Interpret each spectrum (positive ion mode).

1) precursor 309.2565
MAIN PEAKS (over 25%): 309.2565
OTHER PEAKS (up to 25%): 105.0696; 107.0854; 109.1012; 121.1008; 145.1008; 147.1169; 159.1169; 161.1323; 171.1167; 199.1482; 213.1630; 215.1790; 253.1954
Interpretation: Best ion formula, uncertain: C23H33+. This ion alone may not settle the call. Estimated probability 0.77. RT = 4.5 min.
Annotated peaks: 309.2565 = precursor | 253.1954 = C19H25+ (loss of C4H8) | 215.1790 = C16H23+ (loss of C7H10) | 213.1630 = C16H21+ (loss of C7H12) | 199.1482 = C15H19+ (loss of C8H14) | 171.1167 = C13H15+ (loss of C10H18) | 161.1323 = C12H17+ (loss of C11H16) | 159.1169 = C12H15+ (loss of C11H18) | 147.1169 = C11H15+ (loss of C12H18) | 145.1008 = C11H13+ (loss of C12H20) | 121.1008 = C9H13+ (loss of C14H20) | 109.1012 = C8H13+ | 107.0854 = C8H11+ | 105.0696 = C8H9+

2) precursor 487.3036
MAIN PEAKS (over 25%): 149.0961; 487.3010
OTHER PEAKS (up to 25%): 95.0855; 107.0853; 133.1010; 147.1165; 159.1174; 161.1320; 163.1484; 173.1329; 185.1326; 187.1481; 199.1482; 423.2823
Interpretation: Fragments with one fitting formula: 173.1329 C13H17+, 163.1484 C12H19+, 161.1320 C12H17+, 159.1174 C12H15+, 149.0961 C10H13O+, 147.1165 C11H15+, 133.1010 C10H13+, 107.0853 C8H11+, 95.0855 C7H11+. Ranked ion formulas (unconfirmed): C29H43O6+, score 0.32. RT = 4.6 min

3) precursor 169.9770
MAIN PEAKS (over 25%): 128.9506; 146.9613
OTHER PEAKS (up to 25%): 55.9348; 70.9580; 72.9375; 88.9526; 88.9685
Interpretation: Reads as inorganic or metal-containing ion. Estimated probability 0.80. RT = 4.6 min

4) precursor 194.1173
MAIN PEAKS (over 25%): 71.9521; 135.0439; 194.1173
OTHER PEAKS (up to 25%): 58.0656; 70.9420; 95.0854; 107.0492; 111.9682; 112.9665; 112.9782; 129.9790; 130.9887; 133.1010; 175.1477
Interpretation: Likely formula C11H16NO2 ([M]+, ion C11H16NO2+). Estimated probability 0.80. RT = 4.7 min.
Candidates for C11H16NO2 [M]+, with the chance of each: (4-carboxyphenyl)methyl-trimethylazanium, C[N+](C)(C)Cc1ccc(C(=O)O)cc1 0.48 | (3-carboxyphenyl)methyl-trimethylazanium, C[N+](C)(C)Cc1cccc(C(=O)O)c1 0.03 | none of these 0.49
Annotated peaks: 194.1173 = precursor | 135.0439 = C8H7O2+ (loss of C3H9N) | 133.1010 = C10H13+ (loss of CH3NO2) | 107.0492 = C7H7O+ (loss of C4H9NO) | 58.0656 = C3H8N+ (loss of C8H8O2)

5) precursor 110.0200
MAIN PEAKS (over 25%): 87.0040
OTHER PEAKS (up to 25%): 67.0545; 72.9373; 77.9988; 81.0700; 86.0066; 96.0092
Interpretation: No annotation. RT = 4.7 min

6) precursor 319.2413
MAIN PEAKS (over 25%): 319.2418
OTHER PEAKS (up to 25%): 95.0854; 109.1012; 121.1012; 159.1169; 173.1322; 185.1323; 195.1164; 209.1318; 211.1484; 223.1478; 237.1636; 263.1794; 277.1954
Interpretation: Best ion formula, uncertain: C24H31+. Estimated probability 0.72. RT = 4.7 min.
Annotated peaks: 319.2418 = precursor | 277.1954 = C21H25+ (loss of C3H6) | 263.1794 = C20H23+ (loss of C4H8) | 237.1636 = C18H21+ (loss of C6H10) | 223.1478 = C17H19+ (loss of C7H12) | 211.1484 = C16H19+ (loss of C8H12) | 209.1318 = C16H17+ (loss of C8H14) | 195.1164 = C15H15+ (loss of C9H16) | 185.1323 = C14H17+ (loss of C10H14) | 173.1322 = C13H17+ (loss of C11H14) | 159.1169 = C12H15+ (loss of C12H16) | 121.1012 = C9H13+ (loss of C15H18) | 109.1012 = C8H13+ | 95.0854 = C7H11+

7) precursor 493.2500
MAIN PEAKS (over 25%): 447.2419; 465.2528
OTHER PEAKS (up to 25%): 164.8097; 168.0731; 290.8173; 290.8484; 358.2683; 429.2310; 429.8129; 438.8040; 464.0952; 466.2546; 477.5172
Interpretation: Ranked ion formulas (unconfirmed): C32H33N2O3+, score 0.15. RT = 4.7 min

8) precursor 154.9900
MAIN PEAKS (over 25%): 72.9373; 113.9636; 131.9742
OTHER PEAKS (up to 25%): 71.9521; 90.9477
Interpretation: Reads as inorganic or metal-containing ion. Estimated probability 0.80. RT = 4.8 min

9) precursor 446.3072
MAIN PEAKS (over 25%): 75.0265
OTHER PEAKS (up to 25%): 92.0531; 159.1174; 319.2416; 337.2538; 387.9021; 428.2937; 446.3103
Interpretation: Best ion formula, uncertain: C27H44NO2S+. Estimated probability 0.51. RT = 4.8 min.
Candidates for C27H45NO3S [M+H-H2O]+, with the chance of each: CSCCNC(=O)CCC(C)C1CCC2C3C(=O)CC4CC(O)CCC4(C)C3CCC12C (in silico) 0.14 | none of these 0.86
Annotated peaks: 446.3103 = precursor | 337.2538 = C24H33O+ (loss of C3H11NOS) | 319.2416 = C24H31+ (loss of C3H13NO2S) | 159.1174 = C12H15+ | 92.0531 = C3H10NS+ | 75.0265 = C3H7S+

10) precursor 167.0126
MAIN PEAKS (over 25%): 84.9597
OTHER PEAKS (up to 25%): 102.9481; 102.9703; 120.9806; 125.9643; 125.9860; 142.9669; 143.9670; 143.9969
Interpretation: Reads as inorganic or metal-containing ion. Estimated probability 0.80. RT = 4.8 min

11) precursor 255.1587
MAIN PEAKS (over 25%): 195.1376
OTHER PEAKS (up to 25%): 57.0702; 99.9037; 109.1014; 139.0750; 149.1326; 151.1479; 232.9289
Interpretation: Likely formula C14H22O4 ([M+H]+, ion C14H23O4+). Estimated probability 0.88. RT = 4.8 min.
Annotated peaks: 195.1376 = C12H19O2+ (loss of C2H4O2) | 151.1479 = C11H19+ (loss of C3H4O4) | 149.1326 = C11H17+ (loss of C3H6O4) | 139.0750 = C8H11O2+ (loss of C6H12O2) | 109.1014 = C8H13+ (loss of C6H10O4) | 57.0702 = C4H9+ (loss of C10H14O4)

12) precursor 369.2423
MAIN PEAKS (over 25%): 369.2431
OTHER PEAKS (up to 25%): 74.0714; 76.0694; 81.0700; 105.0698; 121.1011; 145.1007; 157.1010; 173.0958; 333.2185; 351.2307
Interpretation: Best ion formula, uncertain: C24H33O3+. Estimated probability 0.85. RT = 4.8 min.
Candidates, with the chance of each: CC12CCC=CC1=CC(CO)C1C2CCC2(C)C1C1CC1C21CCC(=O)O1 as [M+H]+ 0.22 | CC12CCC(O)CC1CCC1C2CCC23C(=O)C(C#CCO)=CC2CCC13 as [M+H]+ 0.07 | 7alpha,12alpha-dihydroxy-3-oxochol-4-en-24-oate, CC(CCC(=O)O)C1CCC2C3C(O)CC4=CC(=O)CCC4(C)C3CC(O)C12C as [M+H-2H2O]+ 0.06 | none of these 0.65
Annotated peaks: 369.2431 = precursor | 351.2307 = C24H31O2+ (loss of H2O) | 173.0958 = C12H13O+ (loss of C12H20O2) | 157.1010 = C12H13+ | 145.1007 = C11H13+ | 121.1011 = C9H13+ | 105.0698 = C8H9+ | 81.0700 = C6H9+

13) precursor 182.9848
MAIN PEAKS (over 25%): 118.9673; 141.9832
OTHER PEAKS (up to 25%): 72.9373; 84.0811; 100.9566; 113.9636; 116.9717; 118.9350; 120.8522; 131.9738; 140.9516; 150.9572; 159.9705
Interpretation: Reads as inorganic or metal-containing ion. Estimated probability 0.80. RT = 4.8 min

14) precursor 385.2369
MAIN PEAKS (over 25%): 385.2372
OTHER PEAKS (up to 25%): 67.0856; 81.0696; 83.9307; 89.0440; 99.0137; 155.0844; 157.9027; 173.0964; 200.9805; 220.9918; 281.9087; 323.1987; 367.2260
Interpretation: Ion formula C24H33O4+; adduct and structure open. RT = 4.9 min

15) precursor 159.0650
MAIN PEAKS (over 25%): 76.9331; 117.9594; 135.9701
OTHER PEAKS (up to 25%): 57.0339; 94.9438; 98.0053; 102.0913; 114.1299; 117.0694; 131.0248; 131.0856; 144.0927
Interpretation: Reads as inorganic or metal-containing ion. Estimated probability 0.80. RT = 4.9 min

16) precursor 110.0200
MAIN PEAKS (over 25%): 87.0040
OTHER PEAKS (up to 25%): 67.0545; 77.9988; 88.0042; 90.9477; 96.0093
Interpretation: Likely magnesium adduct ion: MgC2H4N3O+. This scan alone may not settle the call. Estimated probability 0.90. RT = 5.0 min

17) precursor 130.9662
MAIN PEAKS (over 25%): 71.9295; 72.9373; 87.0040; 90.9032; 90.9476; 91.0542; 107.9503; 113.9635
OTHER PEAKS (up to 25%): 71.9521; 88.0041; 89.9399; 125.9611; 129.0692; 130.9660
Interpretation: Reads as inorganic or metal-containing ion. Estimated probability 0.80. RT = 5.1 min

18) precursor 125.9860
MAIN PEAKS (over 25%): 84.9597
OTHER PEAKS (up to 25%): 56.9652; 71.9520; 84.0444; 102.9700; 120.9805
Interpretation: Likely calcium adduct ion: CaC3H4NO2+. Estimated probability 0.65. RT = 5.1 min

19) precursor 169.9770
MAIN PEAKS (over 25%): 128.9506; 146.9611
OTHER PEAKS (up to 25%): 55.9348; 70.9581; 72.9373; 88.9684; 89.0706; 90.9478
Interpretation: Reads as inorganic or metal-containing ion. Estimated probability 0.80. RT = 5.1 min

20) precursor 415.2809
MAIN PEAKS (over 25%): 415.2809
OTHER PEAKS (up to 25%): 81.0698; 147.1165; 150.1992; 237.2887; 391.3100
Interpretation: Likely formula C24H40O4 ([M+Na]+, ion C24H40NaO4+). RT = 5.1 min

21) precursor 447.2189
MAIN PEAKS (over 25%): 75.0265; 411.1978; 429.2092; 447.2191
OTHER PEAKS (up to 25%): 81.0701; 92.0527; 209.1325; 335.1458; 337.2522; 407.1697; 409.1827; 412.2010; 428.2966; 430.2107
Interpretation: Losses from the precursor: H2O to 429.2092, 2 H2O to 411.1978. Fragments with one fitting formula: 81.0701 C6H9+. Ranked ion formulas (unconfirmed): C25H35O5S+, score 0.22. RT = 5.1 min

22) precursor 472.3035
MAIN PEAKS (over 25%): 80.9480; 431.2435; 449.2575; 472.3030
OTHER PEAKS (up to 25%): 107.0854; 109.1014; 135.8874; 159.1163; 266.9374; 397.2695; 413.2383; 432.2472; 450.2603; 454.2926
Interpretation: Losses from the precursor: H2O to 454.2926. Fragments with one fitting formula: 159.1163 C12H15+. RT = 5.1 min

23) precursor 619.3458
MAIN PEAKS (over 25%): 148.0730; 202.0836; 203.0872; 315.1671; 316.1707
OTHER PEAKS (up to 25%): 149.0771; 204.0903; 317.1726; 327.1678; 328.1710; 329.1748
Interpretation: Likely Stercobilinogen, CCC1C(=O)NC(Cc2[nH]c(Cc3[nH]c(CC4NC(=O)C(C)C4CC)c(C)c3CCC(=O)O)c(CCC(=O)O)c2C)C1C (C33H48N4O6, [M+Na]+). Estimated probability 0.74. RT = 5.2 min.
Candidates for C33H48N4O6 [M+Na]+, with the chance of each: Stercobilinogen, CCC1C(=O)NC(Cc2[nH]c(Cc3[nH]c(CC4NC(=O)C(C)C4CC)c(C)c3CCC(=O)O)c(CCC(=O)O)c2C)C1C 0.74 | none of these 0.26
Annotated peaks: 327.1678 = C17H24N2NaO3+ | 316.1707 = C22H22NO+ | 202.0836 = C10H13NNaO2+ | 148.0730 = C7H11NNaO+

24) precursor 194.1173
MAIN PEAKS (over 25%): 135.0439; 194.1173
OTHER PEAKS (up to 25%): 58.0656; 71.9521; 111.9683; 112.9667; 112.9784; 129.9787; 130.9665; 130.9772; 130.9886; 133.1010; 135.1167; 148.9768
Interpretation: Likely formula C11H16NO2 ([M]+, ion C11H16NO2+). Estimated probability 0.73. RT = 5.2 min.
Candidates for C11H16NO2 [M]+, with the chance of each: (4-carboxyphenyl)methyl-trimethylazanium, C[N+](C)(C)Cc1ccc(C(=O)O)cc1 0.53 | none of these 0.47
Annotated peaks: 194.1173 = precursor | 135.1167 = C10H15+ (loss of CHNO2) | 135.0439 = C8H7O2+ (loss of C3H9N) | 133.1010 = C10H13+ (loss of CH3NO2) | 58.0656 = C3H8N+ (loss of C8H8O2)

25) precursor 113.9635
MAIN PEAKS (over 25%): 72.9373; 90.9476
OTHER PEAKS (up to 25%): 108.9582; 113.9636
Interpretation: Likely iron adduct ion: FeC2H4NO+. Estimated probability 0.97. RT = 5.2 min

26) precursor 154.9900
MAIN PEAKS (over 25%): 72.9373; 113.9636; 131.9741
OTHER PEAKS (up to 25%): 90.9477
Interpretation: Reads as inorganic or metal-containing ion. Estimated probability 0.80. RT = 5.3 min

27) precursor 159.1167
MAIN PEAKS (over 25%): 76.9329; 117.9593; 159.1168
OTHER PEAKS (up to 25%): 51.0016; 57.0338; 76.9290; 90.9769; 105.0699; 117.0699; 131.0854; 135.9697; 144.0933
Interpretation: Ion formula C12H15+; adduct and structure open. This scan alone may not settle the call. RT = 5.3 min

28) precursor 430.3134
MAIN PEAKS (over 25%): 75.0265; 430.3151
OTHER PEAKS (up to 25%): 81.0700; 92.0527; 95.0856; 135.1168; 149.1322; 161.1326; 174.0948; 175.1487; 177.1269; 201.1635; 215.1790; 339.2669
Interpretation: Likely formula C27H47NO3S ([M+H-2H2O]+, ion C27H44NOS+). Estimated probability 0.80. RT = 5.3 min.
Candidates for C27H47NO3S [M+H-2H2O]+, with the chance of each: CSCCNC(=O)CCC(C)C1CCC2C3C(O)CC4CC(O)CCC4(C)C3CCC12C 0.24 | CSCCNC(=O)CCC(C)C1CCC2C3CC(O)C4CC(O)CCC4(C)C3CCC12C (in silico) 0.11 | CSCCNC(=O)CCC(C)C1CCC2C3CCC4CC(O)CCC4(C)C3CC(O)C12C 0.04 | none of these 0.61
Annotated peaks: 430.3151 = precursor | 339.2669 = C24H35O+ (loss of C3H9NS) | 215.1790 = C16H23+ | 201.1635 = C15H21+ | 177.1269 = C12H17O+ | 175.1487 = C13H19+ | 174.0948 = C8H16NOS+ | 161.1326 = C12H17+ | 149.1322 = C11H17+ | 135.1168 = C10H15+ | 95.0856 = C7H11+ | 92.0527 = C3H10NS+ | 81.0700 = C6H9+ | 75.0265 = C3H7S+

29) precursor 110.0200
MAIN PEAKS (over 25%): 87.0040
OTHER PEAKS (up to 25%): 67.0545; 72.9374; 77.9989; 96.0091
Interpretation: Likely magnesium adduct ion: MgC2H4N3O+. This scan alone may not settle the call. Estimated probability 0.90. RT = 5.4 min

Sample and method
Organism or sample type: Rattus
Mass spectrometer: Q Exactive
Study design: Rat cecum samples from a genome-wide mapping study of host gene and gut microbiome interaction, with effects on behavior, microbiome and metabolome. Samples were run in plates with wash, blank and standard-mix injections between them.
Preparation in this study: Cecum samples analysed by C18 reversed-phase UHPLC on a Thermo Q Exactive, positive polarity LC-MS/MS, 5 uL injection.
Material: cecum
Method: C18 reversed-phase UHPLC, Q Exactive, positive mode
Data set: SEED - Rat Cecum
